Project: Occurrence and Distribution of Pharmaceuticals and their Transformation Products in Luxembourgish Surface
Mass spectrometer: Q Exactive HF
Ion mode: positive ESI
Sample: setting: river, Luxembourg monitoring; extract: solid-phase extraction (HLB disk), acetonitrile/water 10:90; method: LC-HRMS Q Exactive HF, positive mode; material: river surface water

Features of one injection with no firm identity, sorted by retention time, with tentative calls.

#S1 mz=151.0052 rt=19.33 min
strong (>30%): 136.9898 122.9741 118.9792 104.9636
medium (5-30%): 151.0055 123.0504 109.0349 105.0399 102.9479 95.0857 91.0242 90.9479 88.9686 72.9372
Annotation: Reads as iron adduct ion (FeC3H11O3+). Confidence 0.97.

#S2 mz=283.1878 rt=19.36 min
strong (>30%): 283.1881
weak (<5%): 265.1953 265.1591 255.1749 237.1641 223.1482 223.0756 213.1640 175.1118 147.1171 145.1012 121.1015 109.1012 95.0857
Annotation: No confident formula. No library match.

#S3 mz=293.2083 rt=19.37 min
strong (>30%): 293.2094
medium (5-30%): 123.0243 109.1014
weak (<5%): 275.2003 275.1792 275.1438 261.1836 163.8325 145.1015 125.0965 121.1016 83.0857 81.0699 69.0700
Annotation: Tentative composition C16H30NaO3+. Another ion of the same compound would help confirm this.

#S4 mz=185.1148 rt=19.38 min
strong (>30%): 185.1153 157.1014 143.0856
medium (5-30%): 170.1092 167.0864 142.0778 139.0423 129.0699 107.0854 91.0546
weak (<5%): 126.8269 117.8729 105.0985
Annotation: No confident formula. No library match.

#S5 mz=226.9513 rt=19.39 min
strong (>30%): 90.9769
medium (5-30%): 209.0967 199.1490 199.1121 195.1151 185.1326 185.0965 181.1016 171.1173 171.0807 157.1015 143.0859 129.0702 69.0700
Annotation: Reads as salt cluster ion (C3HO4F3Na3+). Confidence 0.97.

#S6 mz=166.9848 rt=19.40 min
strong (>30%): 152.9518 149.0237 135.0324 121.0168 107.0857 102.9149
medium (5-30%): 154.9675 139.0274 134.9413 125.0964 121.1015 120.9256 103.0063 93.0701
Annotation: Reads as inorganic or metal-containing ion. This scan alone may not settle the call. Confidence 0.78.

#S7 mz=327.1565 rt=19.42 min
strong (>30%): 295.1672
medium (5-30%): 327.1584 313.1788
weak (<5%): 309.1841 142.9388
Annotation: Tentative composition C18H24NaO4+. This scan alone may not settle the call.

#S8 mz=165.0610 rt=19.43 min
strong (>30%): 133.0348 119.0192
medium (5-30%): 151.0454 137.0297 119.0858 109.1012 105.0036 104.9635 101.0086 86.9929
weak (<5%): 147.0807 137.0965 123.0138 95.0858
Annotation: Reads as magnesium adduct ion (MgC4H13O5+). Confidence 0.79.

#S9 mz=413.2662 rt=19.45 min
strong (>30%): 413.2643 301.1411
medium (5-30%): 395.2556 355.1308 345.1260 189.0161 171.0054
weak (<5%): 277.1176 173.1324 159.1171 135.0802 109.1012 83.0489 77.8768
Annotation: Neutral losses: H2O to 395.2556. Formula candidates: C19H42O7P+ (score 0.71, explains 58%); C24H38NaO4+ (score 0.25, explains 55%). The first would be C19H41O7P as [M+H]+. Under C19H42O7P+: fragments: 395.2556 C19H40O6P+, 301.1411 C11H26O7P+, 189.0161 C3H10O7P+, 173.1324 C13H17+, 171.0054 C3H8O6P+, 159.1171 C12H15+, 135.0802 C9H11O+, 109.1012 C8H13+, 83.0489 C5H7O+. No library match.

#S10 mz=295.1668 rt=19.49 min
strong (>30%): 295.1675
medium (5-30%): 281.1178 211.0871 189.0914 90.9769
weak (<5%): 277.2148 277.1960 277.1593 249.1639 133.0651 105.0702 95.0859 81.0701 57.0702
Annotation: The ion is C18H24NaO2+. Another ion of the same compound would help confirm this.

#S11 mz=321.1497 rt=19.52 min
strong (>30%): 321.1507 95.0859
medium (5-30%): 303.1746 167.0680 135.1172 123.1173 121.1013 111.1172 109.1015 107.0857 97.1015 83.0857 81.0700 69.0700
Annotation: Fragments with one fitting formula: 135.1172 C10H15+, 123.1173 C9H15+, 121.1013 C9H13+, 111.1172 C8H15+, 109.1015 C8H13+, 107.0857 C8H11+, 97.1015 C7H13+, 95.0859 C7H11+, 83.0857 C6H11+, 81.0700 C6H9+, 69.0700 C5H9+. Formula candidates: C21H21O3+ (score 0.17, explains 79%). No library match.

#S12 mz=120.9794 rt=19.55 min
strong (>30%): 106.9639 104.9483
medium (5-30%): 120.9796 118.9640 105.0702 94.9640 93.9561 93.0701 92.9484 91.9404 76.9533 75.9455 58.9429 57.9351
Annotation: Reads as inorganic or metal-containing ion. Confidence 0.80.

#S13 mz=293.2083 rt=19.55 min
strong (>30%): 293.2096 [C16H30NaO3+ (precursor)]
medium (5-30%): 275.2007 275.1790 275.1435 243.2111 149.1336 [C11H17+] 135.1170 [C10H15+] 123.0243 109.1015 [C8H13+] 107.0857 [C8H11+] 95.0857 [C7H11+] 81.0701 [C6H9+]
weak (<5%): 261.1826 [C15H26NaO2+] 159.1168 [C12H15+]
Annotation: Tentative composition C16H30NaO3+. Another ion of the same compound would help confirm this. Confidence 0.76.

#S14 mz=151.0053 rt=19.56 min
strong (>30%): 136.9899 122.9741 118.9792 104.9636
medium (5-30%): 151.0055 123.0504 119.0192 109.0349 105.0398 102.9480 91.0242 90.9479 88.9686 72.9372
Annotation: Reads as iron adduct ion (FeC3H11O3+). Confidence 0.97.

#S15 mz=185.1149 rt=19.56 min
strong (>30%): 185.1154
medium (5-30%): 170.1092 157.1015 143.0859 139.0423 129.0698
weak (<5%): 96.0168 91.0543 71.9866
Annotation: No confident formula. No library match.

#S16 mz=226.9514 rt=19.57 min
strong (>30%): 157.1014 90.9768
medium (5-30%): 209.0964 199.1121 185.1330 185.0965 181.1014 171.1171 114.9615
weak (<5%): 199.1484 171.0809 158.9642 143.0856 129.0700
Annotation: Reads as salt cluster ion (C3H3O6Na4+). Confidence 0.95.

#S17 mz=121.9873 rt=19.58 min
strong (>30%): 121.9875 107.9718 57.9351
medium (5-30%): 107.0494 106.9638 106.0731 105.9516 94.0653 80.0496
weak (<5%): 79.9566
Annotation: Reads as inorganic or metal-containing ion. This scan alone may not settle the call. Confidence 0.78.

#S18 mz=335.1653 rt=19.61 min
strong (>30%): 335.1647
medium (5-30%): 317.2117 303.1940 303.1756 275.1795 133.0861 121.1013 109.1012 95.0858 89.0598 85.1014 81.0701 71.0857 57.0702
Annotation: Fragments with one fitting formula: 133.0861 C6H13O3+, 121.1013 C9H13+, 109.1012 C8H13+, 95.0858 C7H11+, 89.0598 C4H9O2+, 85.1014 C6H13+, 81.0701 C6H9+, 71.0857 C5H11+, 57.0702 C4H9+. Often a marker: 133.0861 (polyethylene glycol unit), 89.0598 (polyethylene glycol unit); isomers are possible. No confident formula. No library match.

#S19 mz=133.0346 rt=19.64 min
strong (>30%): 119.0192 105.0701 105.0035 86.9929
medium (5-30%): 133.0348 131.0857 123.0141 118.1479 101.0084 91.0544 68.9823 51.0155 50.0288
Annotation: Reads as magnesium adduct ion (MgC3H9O4+). Confidence 0.83.

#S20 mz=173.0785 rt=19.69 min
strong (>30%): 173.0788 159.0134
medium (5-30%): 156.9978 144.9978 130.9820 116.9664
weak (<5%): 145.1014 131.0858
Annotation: Tentative composition C6H14NaO4+. Another ion of the same compound would help confirm this.

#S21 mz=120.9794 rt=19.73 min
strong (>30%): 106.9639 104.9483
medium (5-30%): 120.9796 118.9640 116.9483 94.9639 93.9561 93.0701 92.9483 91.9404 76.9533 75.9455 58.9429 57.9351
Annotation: Reads as inorganic or metal-containing ion. Confidence 0.80.

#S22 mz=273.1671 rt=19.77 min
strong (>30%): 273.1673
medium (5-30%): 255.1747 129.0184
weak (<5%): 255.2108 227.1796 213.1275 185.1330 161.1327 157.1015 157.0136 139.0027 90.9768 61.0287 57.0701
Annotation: Fragments with one fitting formula: 161.1327 C12H17+, 157.1015 C12H13+, 61.0287 C2H5O2+, 57.0701 C4H9+. No confident formula. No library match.

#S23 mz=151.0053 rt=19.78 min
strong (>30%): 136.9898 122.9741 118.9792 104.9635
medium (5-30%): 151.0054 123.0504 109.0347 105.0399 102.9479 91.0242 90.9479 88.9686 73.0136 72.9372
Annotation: Reads as iron adduct ion (FeC3H11O3+). Confidence 0.97.

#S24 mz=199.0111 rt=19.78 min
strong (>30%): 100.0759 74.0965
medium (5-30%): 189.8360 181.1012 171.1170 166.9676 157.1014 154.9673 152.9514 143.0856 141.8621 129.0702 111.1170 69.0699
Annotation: Reads as nickel adduct ion (NiC4H13O5+). This scan alone may not settle the call. Confidence 0.72.

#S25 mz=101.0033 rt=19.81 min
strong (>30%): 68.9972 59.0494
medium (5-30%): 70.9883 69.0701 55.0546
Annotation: The ion is C2H6NaOS+. Another ion of the same compound would help confirm this.

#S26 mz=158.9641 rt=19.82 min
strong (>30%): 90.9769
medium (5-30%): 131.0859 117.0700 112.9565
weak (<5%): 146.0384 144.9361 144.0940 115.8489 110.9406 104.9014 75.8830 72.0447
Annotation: Reads as inorganic or metal-containing ion. Confidence 0.80.

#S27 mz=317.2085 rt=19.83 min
strong (>30%): 317.2094 [C18H30NaO3+ (precursor)]
weak (<5%): 299.2010 285.1831 [C17H26NaO2+] 271.2058 159.1170 [C12H15+] 135.1168 [C10H15+] 131.0861 [C10H11+] 119.0858 [C9H11+] 109.1015 [C8H13+] 107.0857 [C8H11+] 105.0701 [C8H9+] 95.0857 [C7H11+] 81.0698 [C6H9+] 62.9820
Annotation: Likely formula C18H30O3 ([M+Na]+, ion C18H30NaO3+). This scan alone may not settle the call. Confidence 0.73.

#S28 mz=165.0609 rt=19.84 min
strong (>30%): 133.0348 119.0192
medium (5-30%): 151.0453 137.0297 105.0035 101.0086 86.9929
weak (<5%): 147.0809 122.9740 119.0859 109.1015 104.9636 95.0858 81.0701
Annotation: Reads as magnesium adduct ion (MgC4H13O5+). Confidence 0.94.

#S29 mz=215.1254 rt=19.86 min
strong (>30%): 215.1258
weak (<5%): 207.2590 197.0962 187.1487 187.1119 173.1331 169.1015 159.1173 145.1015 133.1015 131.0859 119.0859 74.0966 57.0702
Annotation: Fragments with one fitting formula: 74.0966 C4H12N+, 57.0702 C4H9+. No confident formula. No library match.
